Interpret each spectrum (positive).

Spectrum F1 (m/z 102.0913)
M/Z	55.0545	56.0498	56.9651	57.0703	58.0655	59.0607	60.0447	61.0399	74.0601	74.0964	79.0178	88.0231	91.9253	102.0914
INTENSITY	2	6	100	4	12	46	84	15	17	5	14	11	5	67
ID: The ion is C5H12NO+. Retention 15.3 min.

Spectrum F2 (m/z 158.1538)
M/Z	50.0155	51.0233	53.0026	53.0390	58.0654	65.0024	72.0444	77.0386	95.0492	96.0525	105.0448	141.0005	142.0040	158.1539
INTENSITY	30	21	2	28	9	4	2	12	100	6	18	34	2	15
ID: Ion formula probably C9H20NO+. The call may need more than this one scan. Much of the strong signal is not assigned to this ion. Retention 15.4 min.

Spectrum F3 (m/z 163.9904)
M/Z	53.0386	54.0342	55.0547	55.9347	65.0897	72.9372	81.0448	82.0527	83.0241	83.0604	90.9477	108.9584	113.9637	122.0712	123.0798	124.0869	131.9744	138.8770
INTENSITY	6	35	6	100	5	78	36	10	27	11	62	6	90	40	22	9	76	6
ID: Likely inorganic or metal-containing ion. Retention 15.5 min.

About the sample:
Acquired on: Q Exactive
Run details: method: positive mode; run type: blank
Project: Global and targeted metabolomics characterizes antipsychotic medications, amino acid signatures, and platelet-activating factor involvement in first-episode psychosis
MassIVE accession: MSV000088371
